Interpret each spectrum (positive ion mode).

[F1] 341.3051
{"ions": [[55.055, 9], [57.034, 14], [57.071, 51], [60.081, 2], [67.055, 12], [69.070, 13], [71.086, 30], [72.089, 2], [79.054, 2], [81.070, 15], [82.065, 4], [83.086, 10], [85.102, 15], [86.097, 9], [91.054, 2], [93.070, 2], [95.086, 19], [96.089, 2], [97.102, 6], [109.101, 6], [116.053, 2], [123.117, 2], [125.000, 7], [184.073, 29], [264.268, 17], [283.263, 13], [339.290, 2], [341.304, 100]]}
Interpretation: Low-mass fragments fit 109.101 C8H13+, 97.102 C7H13+, 95.086 C7H11+, 86.097 C5H12N+, 85.102 C6H13+, 83.086 C6H11+, 82.065 C5H8N+, 81.070 C6H9+, 71.086 C5H11+, 69.070 C5H9+, 67.055 C5H7+, 57.071 C4H9+, 57.034 C3H5O+, 55.055 C4H7+. RT 4.9 min.

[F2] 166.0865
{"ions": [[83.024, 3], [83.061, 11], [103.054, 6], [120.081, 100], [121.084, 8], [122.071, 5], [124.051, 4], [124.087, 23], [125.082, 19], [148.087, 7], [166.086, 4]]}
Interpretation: [M+H]+ of C9H11NO2, probably Phenylalanine, NC(Cc1ccccc1)C(=O)O. Class: Carboxylic acids and derivatives. RT 4.9 min.
Annotated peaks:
m/z 166.086 C9H12NO2+ precursor
m/z 120.081 C8H10N+ phenylalanine immonium
m/z 103.054 C8H7+ (CH5NO2 lost)
Ranked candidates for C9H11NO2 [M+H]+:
Phenylalanine, NC(Cc1ccccc1)C(=O)O: 88%
something else: 12%

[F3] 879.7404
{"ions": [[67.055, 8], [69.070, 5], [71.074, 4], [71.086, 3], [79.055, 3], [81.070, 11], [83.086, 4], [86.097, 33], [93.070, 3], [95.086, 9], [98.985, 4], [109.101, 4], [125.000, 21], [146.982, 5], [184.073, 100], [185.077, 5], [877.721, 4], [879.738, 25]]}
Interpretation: Low-mass fragments fit 95.086 C7H11+, 86.097 C5H12N+, 81.070 C6H9+, 67.055 C5H7+. RT 4.9 min.

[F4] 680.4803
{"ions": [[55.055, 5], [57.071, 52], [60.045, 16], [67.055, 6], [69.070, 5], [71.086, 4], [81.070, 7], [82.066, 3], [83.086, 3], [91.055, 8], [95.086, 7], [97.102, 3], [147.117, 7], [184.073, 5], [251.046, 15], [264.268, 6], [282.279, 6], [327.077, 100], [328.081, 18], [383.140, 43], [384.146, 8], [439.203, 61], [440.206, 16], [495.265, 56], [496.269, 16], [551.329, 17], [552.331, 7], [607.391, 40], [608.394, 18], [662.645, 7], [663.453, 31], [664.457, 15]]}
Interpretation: [M+NH4]+ of C42H63O4P, probably Tris(2,4-di-tert-butylphenyl)phosphate, CC(C)(C)c1ccc(OP(=O)(Oc2ccc(C(C)(C)C)cc2C(C)(C)C)Oc2ccc(C(C)(C)C)cc2C(C)(C)C)c(C(C)(C)C)c1. RT 4.9 min.
Annotated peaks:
m/z 663.453 C42H64O4P+ (NH3 lost)
m/z 607.391 C38H56O4P+ (C4H11N lost)
m/z 551.329 C34H48O4P+ (C8H19N lost)
m/z 495.265 C30H40O4P+ (C12H27N lost)
m/z 439.203 C26H32O4P+
m/z 383.140 C22H24O4P+
m/z 327.077 C18H16O4P+
m/z 282.279 C18H36NO+
m/z 251.046 C12H12O4P+
m/z 184.073 C5H15NO4P+
m/z 147.117 C11H15+
m/z 95.086 C7H11+
m/z 91.055 C7H7+
m/z 81.070 C6H9+
m/z 71.086 C5H11+
m/z 69.070 C5H9+
m/z 67.055 C5H7+
m/z 57.071 C4H9+
m/z 55.055 C4H7+
Ranked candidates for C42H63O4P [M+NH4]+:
Tris(2,4-di-tert-butylphenyl)phosphate, CC(C)(C)c1ccc(OP(=O)(Oc2ccc(C(C)(C)C)cc2C(C)(C)C)Oc2ccc(C(C)(C)C)cc2C(C)(C)C)c(C(C)(C)C)c1: 72%
something else: 28%

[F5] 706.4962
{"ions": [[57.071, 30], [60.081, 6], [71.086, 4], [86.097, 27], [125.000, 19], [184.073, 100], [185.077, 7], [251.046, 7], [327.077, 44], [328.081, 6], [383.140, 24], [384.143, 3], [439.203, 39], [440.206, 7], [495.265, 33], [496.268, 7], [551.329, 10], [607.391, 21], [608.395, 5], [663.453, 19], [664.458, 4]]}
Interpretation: Low-mass fragments fit 86.097 C5H12N+, 60.081 C3H10N+, 57.071 C4H9+. Ranked ion formulas (unconfirmed): C37H74NO7P2+ (score 0.17, explains 90%). RT 4.9 min.

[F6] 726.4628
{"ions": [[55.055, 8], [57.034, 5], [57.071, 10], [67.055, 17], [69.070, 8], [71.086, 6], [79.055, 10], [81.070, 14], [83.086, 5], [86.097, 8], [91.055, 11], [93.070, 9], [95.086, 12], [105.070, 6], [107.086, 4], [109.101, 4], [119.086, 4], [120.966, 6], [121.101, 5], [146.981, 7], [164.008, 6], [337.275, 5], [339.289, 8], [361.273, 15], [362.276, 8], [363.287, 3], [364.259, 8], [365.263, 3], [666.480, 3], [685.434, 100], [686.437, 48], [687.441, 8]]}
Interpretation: Low-mass fragments fit 105.070 C8H9+, 95.086 C7H11+, 93.070 C7H9+, 91.055 C7H7+, 86.097 C5H12N+, 83.086 C6H11+, 81.070 C6H9+, 79.055 C6H7+, 71.086 C5H11+, 69.070 C5H9+, 67.055 C5H7+, 57.071 C4H9+, 55.055 C4H7+. RT 5.0 min.

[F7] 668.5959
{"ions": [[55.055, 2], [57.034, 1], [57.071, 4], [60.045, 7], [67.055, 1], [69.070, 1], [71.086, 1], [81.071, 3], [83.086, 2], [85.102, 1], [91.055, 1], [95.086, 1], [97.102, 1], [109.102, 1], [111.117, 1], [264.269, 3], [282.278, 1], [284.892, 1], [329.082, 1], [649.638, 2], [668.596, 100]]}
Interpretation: Ion formula probably C42H79NNaO3+. RT 5.0 min.
Annotated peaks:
m/z 668.596 C42H79NNaO3+ precursor
m/z 264.269 C18H34N+
m/z 111.117 C8H15+
m/z 109.102 C8H13+
m/z 97.102 C7H13+
m/z 95.086 C7H11+
m/z 91.055 C7H7+
m/z 85.102 C6H13+
m/z 83.086 C6H11+
m/z 81.071 C6H9+
m/z 71.086 C5H11+
m/z 69.070 C5H9+
m/z 67.055 C5H7+
m/z 60.045 C2H6NO+
m/z 57.071 C4H9+
m/z 57.034 C3H5O+
m/z 55.055 C4H7+

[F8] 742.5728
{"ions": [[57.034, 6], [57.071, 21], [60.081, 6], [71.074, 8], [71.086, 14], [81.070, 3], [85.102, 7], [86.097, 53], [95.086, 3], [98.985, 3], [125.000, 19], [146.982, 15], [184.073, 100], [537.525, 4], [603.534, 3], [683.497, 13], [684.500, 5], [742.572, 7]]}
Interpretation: Ion formula probably C40H82NNaO7P+. RT 5.0 min.
Annotated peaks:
m/z 742.572 C40H82NNaO7P+ precursor
m/z 146.982 C2H5NaO4P+
m/z 86.097 C5H12N+
m/z 85.102 C6H13+
m/z 71.086 C5H11+
m/z 60.081 C3H10N+
m/z 57.071 C4H9+
m/z 57.034 C3H5O+

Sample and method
Sample origin: Mus musculus
Acquired on: Q Exactive Plus
Treatment: vehicle
Time: 10 days of treatment
Health: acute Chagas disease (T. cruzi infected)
Material: large intestine tissue
Intestine segment position: C
Data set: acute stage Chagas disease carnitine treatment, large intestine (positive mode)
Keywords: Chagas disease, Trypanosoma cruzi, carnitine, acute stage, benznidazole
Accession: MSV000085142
